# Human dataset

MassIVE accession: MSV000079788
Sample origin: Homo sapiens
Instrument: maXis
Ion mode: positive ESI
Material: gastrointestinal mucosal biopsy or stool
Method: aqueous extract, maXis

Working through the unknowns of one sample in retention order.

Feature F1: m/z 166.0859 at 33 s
**over 33%** 103.054 [C8H7+] 120.080 [C8H10N+]
**8 to 33%** 104.058 121.083
**up to 8%** 91.053 [C7H7+] 93.070 102.046 107.048 118.065 119.073
ID: Tentatively Phenylalanine, NC(Cc1ccccc1)C(=O)O (C9H11NO2, [M+H]+). (p = 0.67).
Candidates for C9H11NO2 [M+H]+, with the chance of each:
  Phenylalanine, NC(Cc1ccccc1)C(=O)O (67%)
  other (33%)

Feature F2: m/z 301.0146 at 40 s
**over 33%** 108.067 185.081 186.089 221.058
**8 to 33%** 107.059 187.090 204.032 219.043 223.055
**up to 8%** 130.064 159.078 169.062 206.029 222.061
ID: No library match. Formula candidates: C10H10ClN4O3S+ (score 0.21, explains 74%). Precursor loses SO3 to 221.058.

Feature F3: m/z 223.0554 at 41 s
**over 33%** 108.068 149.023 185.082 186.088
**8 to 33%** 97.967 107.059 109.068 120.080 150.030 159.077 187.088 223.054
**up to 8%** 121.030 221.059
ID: Ion formula probably C10H10ClN4+. What was isolated is the M+2 isotope of that ion. (p = 0.67)

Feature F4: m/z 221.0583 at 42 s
**over 33%** 108.068 185.082 [C10H9N4+] 186.089
**8 to 33%** 107.062 149.022 158.067 169.063 170.069 [C10H8N3+] 187.092 221.056 [C10H10ClN4+ precursor]
**up to 8%** 121.027 146.071 [C8H8N3+] 156.000 166.071
ID: Likely formula C10H9ClN4 ([M+H]+, ion C10H10ClN4+). (p = 0.78).
Candidates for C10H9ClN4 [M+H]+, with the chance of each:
  4-N-(6-chloropyridazin-3-yl)benzene-1,4-diamine, Nc1ccc(Nc2ccc(Cl)nn2)cc1 (22%)
  other (78%)

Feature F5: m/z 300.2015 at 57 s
**over 33%** 133.085 [C6H13O3+] 136.061
**8 to 33%** 119.038 134.086 137.065 148.059
**up to 8%** 95.981 129.974 137.994 178.067 249.896 260.878 283.175 [C12H27O7+] 284.180
ID: Ion formula probably C12H30NO7+. The call may need more than this one scan. (p = 0.69)

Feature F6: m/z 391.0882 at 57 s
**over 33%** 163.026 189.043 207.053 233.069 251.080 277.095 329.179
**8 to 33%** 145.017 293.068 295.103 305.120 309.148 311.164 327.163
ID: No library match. Formula candidates: C14H20N2O9P+ (score 0.18, explains 66%); C17H19N4O3S2+ (score 0.11, explains 73%).

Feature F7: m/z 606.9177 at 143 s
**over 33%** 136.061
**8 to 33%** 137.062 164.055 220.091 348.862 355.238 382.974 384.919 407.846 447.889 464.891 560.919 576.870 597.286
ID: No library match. Formula: undetermined.

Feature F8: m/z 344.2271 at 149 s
**over 33%** 133.085 [C6H13O3+] 177.111 [C8H17O4+]
**8 to 33%** 136.059 139.052 161.066 178.074 178.114 189.007 233.064 239.144 263.122 283.171 327.200 [C14H31O8+]
**up to 8%** 214.143 [C11H20NO3+]
ID: Ion formula probably C14H34NO8+. (p = 0.89)
